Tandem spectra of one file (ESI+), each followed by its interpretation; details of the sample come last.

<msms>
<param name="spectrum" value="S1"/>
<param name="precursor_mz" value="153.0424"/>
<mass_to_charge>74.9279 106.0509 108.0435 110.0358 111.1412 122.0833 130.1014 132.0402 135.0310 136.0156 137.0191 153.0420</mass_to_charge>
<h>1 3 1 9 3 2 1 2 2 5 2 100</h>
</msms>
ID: C5H5N4O2+; most likely C5H4N4O2 as [M+H]+. No structure assigned. Estimated probability 0.86. RT = 33 s.
Ranked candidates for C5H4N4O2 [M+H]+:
- Oxypurinol, O=c1nc2[nH][nH]cc-2c(=O)[nH]1 (0.49)
- other (0.51)
Assigned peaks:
- 110.0358 C4H4N3O+
- 135.0310 C5H3N4O+
- 153.0420 C5H5N4O2+ (precursor)

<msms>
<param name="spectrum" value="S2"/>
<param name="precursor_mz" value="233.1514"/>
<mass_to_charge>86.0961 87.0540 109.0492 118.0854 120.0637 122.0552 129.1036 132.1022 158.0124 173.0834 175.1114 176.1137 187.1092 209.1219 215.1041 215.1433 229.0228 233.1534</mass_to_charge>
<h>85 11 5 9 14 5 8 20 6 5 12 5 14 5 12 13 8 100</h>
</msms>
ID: Best ion formula, uncertain: C10H21N2O4+. Estimated probability 0.53. RT = 36 s.
Assigned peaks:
- 86.0961 C5H12N+
- 87.0540 C3H7N2O+
- 109.0492 C3H9O4+
- 118.0854 C5H12NO2+
- 129.1036 C6H13N2O+
- 132.1022 C6H14NO2+
- 173.0834 C8H13O4+
- 187.1092 C8H15N2O3+
- 233.1534 C10H21N2O4+ (precursor)

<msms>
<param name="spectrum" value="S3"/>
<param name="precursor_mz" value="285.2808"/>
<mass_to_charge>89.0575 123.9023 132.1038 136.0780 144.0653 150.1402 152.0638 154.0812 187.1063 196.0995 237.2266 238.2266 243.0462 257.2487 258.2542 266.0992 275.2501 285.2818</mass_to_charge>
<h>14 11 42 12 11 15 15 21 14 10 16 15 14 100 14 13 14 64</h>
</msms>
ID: [M+H]+ of C18H36O2; a weak lead is ethyl hexadecanoate, CCCCCCCCCCCCCCCC(=O)OCC or something close to it. RT = 36 s

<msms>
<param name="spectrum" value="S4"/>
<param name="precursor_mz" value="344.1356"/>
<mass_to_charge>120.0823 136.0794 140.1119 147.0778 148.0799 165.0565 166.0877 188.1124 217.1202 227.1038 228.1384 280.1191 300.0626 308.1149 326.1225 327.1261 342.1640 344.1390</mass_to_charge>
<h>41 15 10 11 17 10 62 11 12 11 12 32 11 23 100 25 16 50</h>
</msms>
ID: C15H22NO8+; most likely C15H21NO8 as [M+H]+. No structure assigned. A better scan would help confirm this. Estimated probability 0.83. RT = 42 s.
Ranked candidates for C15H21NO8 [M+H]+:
- N-(1-deoxy-fructopyranos-1-yl)-tyrosine betaine, O=C(O)C(Cc1ccc(O)cc1)NCC1(O)OCC(O)C(O)C1O (0.21)
- N-Fructosyl tyrosine, O=C(O)C(Cc1ccc(O)cc1)NCC1(O)OC(CO)C(O)C1O (0.14)
- other (0.65)
Assigned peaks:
- 120.0823 C8H10N+
- 165.0565 C9H9O3+
- 166.0877 C9H12NO2+
- 280.1191 C14H18NO5+
- 308.1149 C15H18NO6+
- 326.1225 C15H20NO7+
- 344.1390 C15H22NO8+ (precursor)

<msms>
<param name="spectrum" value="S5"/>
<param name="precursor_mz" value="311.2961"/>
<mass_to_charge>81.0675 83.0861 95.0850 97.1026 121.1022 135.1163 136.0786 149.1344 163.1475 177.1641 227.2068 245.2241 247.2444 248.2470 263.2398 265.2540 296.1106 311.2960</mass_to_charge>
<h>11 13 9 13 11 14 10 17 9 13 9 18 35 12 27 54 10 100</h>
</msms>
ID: Likely the lipid FA 18:1 ethyl ester (C20H38O2, [M+H]+). Estimated probability 0.90. RT = 44 s.
Assigned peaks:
- 83.0861 C6H11+
- 95.0850 C7H11+
- 97.1026 C7H13+
- 121.1022 C9H13+
- 135.1163 C10H15+
- 149.1344 C11H17+
- 163.1475 C12H19+
- 247.2444 C18H31+
- 263.2398 C18H31O+
- 265.2540 C18H33O+
- 311.2960 C20H39O2+ (precursor)

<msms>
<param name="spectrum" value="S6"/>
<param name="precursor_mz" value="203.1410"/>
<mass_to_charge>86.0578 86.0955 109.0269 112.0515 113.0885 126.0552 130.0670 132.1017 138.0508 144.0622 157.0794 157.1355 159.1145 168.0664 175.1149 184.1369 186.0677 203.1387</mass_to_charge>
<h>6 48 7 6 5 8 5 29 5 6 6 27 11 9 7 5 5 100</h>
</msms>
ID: C9H19N2O3+; most likely C9H18N2O3 as [M+H]+. No structure assigned. Estimated probability 0.77. RT = 44 s.
Ranked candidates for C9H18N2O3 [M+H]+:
- Ala-Ile, CCC(C)C(NC(=O)C(C)N)C(=O)O (0.44)
- Ala-Leu, CC(C)CC(NC(=O)C(C)N)C(=O)O (0.07)
- other (0.49)
Assigned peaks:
- 86.0955 C5H12N+
- 126.0552 C6H8NO2+
- 132.1017 C6H14NO2+
- 157.1355 C8H17N2O+
- 159.1145 C7H15N2O2+
- 203.1387 C9H19N2O3+ (precursor)

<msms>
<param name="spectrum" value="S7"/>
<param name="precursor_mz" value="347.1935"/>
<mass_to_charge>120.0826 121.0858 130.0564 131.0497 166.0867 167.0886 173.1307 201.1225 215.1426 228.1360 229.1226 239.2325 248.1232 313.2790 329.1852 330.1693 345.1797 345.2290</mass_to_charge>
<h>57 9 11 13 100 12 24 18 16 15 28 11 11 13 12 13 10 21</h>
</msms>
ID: Best ion formula, uncertain: C19H27N2O4+. Estimated probability 0.56. RT = 48 s.
Assigned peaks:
- 120.0826 C8H10N+
- 131.0497 C9H7O+
- 166.0867 C9H12NO2+
- 173.1307 C8H17N2O2+
- 201.1225 C9H17N2O3+
- 229.1226 C15H17O2+
- 329.1852 C19H25N2O3+
- 330.1693 C19H24NO4+

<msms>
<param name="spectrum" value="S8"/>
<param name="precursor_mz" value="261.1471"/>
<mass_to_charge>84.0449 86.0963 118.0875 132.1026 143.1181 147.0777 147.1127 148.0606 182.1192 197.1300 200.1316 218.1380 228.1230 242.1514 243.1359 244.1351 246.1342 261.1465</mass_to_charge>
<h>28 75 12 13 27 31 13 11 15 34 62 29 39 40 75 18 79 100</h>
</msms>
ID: Best ion formula, uncertain: C11H21N2O5+. Estimated probability 0.56. RT = 48 s.
Assigned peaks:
- 84.0449 C4H6NO+
- 86.0963 C5H12N+
- 118.0875 C5H12NO2+
- 132.1026 C6H14NO2+
- 143.1181 C7H15N2O+
- 147.0777 C5H11N2O3+
- 147.1127 C6H15N2O2+
- 148.0606 C5H10NO4+
- 182.1192 C10H16NO2+
- 197.1300 C10H17N2O2+
- 218.1380 C10H20NO4+
- 243.1359 C11H19N2O4+
- 261.1465 C11H21N2O5+ (precursor)

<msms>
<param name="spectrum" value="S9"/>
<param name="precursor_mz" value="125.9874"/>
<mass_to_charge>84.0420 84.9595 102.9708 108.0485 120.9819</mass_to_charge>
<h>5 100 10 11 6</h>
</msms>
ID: Likely calcium adduct ion: CaC3H4NO2+. Estimated probability 0.65. RT = 51 s

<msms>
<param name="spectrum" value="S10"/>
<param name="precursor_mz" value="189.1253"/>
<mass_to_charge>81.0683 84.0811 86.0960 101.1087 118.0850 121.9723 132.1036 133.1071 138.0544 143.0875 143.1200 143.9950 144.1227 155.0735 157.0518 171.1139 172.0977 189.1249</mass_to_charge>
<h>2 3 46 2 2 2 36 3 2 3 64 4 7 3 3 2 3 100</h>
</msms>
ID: [M+H]+ of C8H16N2O3; probably Gly-Leu, CC(C)CC(NC(=O)CN)C(=O)O or a near isomer. Estimated probability 0.79. RT = 52 s.
Ranked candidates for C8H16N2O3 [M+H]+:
- Gly-Leu, CC(C)CC(NC(=O)CN)C(=O)O (0.79)
- Gly-Ile, CCC(C)C(NC(=O)CN)C(=O)O (0.04)
- other (0.17)
Assigned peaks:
- 84.0811 C5H10N+
- 86.0960 C5H12N+
- 132.1036 C6H14NO2+
- 143.1200 C7H15N2O+
- 172.0977 C8H14NO3+
- 189.1249 C8H17N2O3+ (precursor)

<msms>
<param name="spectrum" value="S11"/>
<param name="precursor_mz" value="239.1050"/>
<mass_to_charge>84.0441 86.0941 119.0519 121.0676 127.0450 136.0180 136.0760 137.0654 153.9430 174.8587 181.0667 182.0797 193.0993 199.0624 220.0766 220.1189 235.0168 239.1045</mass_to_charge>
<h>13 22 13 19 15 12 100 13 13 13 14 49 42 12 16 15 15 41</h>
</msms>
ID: [M+H]+ of C11H14N2O4; a weak lead is Gly-Tyr, NCC(=O)NC(Cc1ccc(O)cc1)C(=O)O or something close to it. RT = 53 s

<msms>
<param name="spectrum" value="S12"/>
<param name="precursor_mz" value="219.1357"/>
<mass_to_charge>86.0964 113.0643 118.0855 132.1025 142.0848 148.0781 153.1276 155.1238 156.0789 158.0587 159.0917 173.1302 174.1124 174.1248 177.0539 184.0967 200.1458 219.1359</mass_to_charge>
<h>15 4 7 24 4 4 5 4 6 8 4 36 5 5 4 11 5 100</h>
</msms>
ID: Best ion formula, uncertain: C9H19N2O4+. Estimated probability 0.80. RT = 55 s.
Ranked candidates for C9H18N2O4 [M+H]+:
- Serylleucine, CC(C)CC(NC(=O)C(N)CO)C(=O)O (0.14)
- CC(C)CC(NC(=O)C(O)CN)C(=O)O (0.12)
- Ser-Ile, CCC(C)C(NC(=O)C(N)CO)C(=O)O (0.04)
- other (0.70)
Assigned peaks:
- 86.0964 C5H12N+
- 118.0855 C5H12NO2+
- 132.1025 C6H14NO2+
- 148.0781 C9H10NO+
- 173.1302 C8H17N2O2+
- 174.1124 C8H16NO3+
- 184.0967 C9H14NO3+
- 219.1359 C9H19N2O4+ (precursor)

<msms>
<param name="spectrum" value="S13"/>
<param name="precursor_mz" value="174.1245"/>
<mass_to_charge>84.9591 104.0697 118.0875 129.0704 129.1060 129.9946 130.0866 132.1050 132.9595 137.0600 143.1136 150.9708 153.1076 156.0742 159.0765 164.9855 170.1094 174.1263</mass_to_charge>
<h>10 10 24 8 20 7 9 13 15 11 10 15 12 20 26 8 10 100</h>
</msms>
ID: Best ion formula, uncertain: C7H16N3O2+. A better scan would help confirm this. RT = 56 s

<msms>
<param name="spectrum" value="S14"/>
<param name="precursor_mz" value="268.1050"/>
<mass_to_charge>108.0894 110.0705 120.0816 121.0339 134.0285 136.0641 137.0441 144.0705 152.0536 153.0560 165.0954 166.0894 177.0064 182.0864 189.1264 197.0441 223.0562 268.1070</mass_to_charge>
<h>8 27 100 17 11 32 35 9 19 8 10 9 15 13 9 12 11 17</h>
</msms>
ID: C10H14N5O4+; most likely C10H13N5O4 as [M+H]+. No structure assigned. A better scan would help confirm this. Estimated probability 0.75. RT = 56 s.
Ranked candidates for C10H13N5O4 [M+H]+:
- Nc1nc(=O)c2ncn(C3OC(CO)CC3O)c2[nH]1 (0.12)
- Oxetanocin G, N=c1nc(O)c2ncn(C3OC(CO)C3CO)c2[nH]1 (0.06)
- 2'-Deoxyguanosine, N=c1nc(O)c2ncn(C3CC(O)C(CO)O3)c2[nH]1 (0.03)
- other (0.79)
Assigned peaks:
- 110.0705 C5H8N3+
- 120.0816 C8H10N+
- 268.1070 C10H14N5O4+ (precursor)

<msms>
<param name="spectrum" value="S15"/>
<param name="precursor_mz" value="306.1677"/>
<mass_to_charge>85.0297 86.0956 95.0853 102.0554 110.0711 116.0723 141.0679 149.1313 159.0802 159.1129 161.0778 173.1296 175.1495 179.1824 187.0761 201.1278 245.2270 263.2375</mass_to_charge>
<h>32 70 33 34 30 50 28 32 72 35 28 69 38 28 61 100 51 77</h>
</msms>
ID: Best ion formula, uncertain: C12H24N3O6+. A better scan would help confirm this. Estimated probability 0.72. RT = 59 s.
Ranked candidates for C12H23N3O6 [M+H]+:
- Ser-Leu-Ser, CC(C)CC(NC(=O)C(N)CO)C(=O)NC(CO)C(=O)O (0.09)
- Leu-Ser-Ser, CC(C)CC(N)C(=O)NC(CO)C(=O)NC(CO)C(=O)O (0.08)
- Thr-Val-Ser, CC(C)C(NC(=O)C(N)C(C)O)C(=O)NC(CO)C(=O)O (0.07)
- Ser-Ile-Ser, CCC(C)C(NC(=O)C(N)CO)C(=O)NC(CO)C(=O)O (0.06)
- Ile-Ser-Ser, CCC(C)C(N)C(=O)NC(CO)C(=O)NC(CO)C(=O)O (0.03)
- other (0.67)
Assigned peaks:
- 85.0297 C4H5O2+
- 86.0956 C5H12N+
- 95.0853 C7H11+
- 102.0554 C4H8NO2+
- 110.0711 C5H8N3+
- 116.0723 C5H10NO2+
- 141.0679 C6H9N2O2+
- 149.1313 C11H17+
- 159.0802 C11H11O+
- 159.1129 C7H15N2O2+
- 173.1296 C8H17N2O2+

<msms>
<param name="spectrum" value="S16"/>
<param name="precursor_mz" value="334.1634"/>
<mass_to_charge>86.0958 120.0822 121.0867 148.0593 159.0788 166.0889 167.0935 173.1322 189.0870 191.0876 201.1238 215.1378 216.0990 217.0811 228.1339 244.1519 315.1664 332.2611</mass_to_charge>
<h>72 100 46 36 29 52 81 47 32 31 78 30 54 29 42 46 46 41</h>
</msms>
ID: C13H24N3O7+; most likely C13H23N3O7 as [M+H]+. No structure assigned. A better scan would help confirm this. Estimated probability 0.74. RT = 59 s.
Assigned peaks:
- 86.0958 C5H12N+
- 120.0822 C8H10N+
- 148.0593 C5H10NO4+
- 159.0788 C6H11N2O3+
- 166.0889 C9H12NO2+
- 167.0935 C6H15O5+
- 189.0870 C7H13N2O4+
- 201.1238 C9H17N2O3+
- 215.1378 C10H19N2O3+
- 216.0990 C8H14N3O4+
- 217.0811 C8H13N2O5+
- 228.1339 C10H18N3O3+

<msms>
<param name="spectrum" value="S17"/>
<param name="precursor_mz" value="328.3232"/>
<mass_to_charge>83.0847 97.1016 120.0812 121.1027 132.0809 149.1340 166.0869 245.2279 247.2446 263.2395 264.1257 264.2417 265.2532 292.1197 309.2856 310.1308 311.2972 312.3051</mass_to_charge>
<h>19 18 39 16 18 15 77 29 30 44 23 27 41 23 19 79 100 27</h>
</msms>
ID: C20H42NO2+; most likely C20H38O2 as [M+NH4]+. No structure assigned. RT = 60 s

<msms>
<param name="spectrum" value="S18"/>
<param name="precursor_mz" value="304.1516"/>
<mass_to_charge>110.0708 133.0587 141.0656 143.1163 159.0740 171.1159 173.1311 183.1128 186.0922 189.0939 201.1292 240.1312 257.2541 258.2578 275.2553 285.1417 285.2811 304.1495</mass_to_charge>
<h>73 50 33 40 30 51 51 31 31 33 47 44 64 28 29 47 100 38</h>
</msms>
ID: Best ion formula, uncertain: C12H22N3O6+. A better scan would help confirm this. RT = 60 s

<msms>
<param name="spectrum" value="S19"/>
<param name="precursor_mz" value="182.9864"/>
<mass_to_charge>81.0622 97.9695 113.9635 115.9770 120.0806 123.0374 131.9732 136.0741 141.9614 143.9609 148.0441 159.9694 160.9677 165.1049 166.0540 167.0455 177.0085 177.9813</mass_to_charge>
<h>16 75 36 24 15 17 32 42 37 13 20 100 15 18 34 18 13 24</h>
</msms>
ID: Reads as inorganic or metal-containing ion. A better scan would help confirm this. Estimated probability 0.66. RT = 61 s

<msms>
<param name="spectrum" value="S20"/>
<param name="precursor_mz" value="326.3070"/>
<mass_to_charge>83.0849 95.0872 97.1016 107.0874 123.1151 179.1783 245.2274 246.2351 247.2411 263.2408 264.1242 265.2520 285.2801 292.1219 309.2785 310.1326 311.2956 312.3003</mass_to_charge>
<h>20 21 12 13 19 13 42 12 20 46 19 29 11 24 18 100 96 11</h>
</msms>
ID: Best ion formula, uncertain: C20H40NO2+. RT = 61 s

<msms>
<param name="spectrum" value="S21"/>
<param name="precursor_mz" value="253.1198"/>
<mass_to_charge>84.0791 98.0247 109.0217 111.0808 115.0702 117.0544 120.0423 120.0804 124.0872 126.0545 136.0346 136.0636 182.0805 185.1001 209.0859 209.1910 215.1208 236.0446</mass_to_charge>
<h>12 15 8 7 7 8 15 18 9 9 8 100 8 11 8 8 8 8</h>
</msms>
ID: Best ion formula, uncertain: C12H17N2O4+. A better scan would help confirm this. Estimated probability 0.84. RT = 61 s.
Assigned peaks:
- 98.0247 C4H4NO2+
- 111.0808 C7H11O+
- 117.0544 C5H9O3+
- 120.0804 C8H10N+
- 126.0545 C6H8NO2+
- 182.0805 C9H12NO3+

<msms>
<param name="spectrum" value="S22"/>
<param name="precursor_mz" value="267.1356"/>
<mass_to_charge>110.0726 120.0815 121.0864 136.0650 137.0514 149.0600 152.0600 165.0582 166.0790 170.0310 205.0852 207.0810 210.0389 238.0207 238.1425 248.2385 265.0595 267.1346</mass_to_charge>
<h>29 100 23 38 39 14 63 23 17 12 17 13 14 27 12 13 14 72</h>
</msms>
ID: C13H19N2O4+; most likely C13H18N2O4 as [M+H]+. No structure assigned. A better scan would help confirm this. Estimated probability 0.74. RT = 64 s.
Assigned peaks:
- 120.0815 C8H10N+
- 149.0600 C9H9O2+
- 205.0852 C12H13O3+
- 267.1346 C13H19N2O4+ (precursor)

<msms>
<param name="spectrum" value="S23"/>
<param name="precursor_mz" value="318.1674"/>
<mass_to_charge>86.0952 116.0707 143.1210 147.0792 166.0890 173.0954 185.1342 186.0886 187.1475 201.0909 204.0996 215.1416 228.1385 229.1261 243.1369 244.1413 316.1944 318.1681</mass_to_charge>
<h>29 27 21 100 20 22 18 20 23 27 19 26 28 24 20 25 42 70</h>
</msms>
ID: Best ion formula, uncertain: C13H24N3O6+. A better scan would help confirm this. Estimated probability 0.72. RT = 66 s.
Assigned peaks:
- 86.0952 C5H12N+
- 116.0707 C5H10NO2+
- 166.0890 C9H12NO2+
- 186.0886 C7H12N3O3+
- 204.0996 C7H14N3O4+
- 215.1416 C10H19N2O3+
- 243.1369 C11H19N2O4+
- 318.1681 C13H24N3O6+ (precursor)

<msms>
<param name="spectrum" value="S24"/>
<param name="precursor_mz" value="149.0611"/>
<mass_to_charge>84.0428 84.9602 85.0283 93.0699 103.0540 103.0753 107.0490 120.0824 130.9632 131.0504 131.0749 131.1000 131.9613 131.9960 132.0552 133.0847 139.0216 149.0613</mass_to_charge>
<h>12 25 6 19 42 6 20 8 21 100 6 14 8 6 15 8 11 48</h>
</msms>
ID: C9H9O2+; most likely C9H8O2 as [M+H]+. No structure assigned. Estimated probability 0.80. RT = 68 s.
Assigned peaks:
- 85.0283 C4H5O2+
- 93.0699 C7H9+
- 103.0540 C8H7+
- 107.0490 C7H7O+
- 131.0504 C9H7O+
- 149.0613 C9H9O2+ (precursor)

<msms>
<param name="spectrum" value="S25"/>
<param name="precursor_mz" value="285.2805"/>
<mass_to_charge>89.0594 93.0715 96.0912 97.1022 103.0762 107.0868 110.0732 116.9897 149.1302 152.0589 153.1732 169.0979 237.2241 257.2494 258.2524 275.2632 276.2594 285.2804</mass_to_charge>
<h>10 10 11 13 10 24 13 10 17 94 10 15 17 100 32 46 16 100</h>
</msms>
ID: [M+H]+ of C18H36O2; a weak lead is ethyl hexadecanoate, CCCCCCCCCCCCCCCC(=O)OCC or something close to it. RT = 71 s

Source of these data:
Source: Mus musculus
Mass spectrometer: maXis
Preparation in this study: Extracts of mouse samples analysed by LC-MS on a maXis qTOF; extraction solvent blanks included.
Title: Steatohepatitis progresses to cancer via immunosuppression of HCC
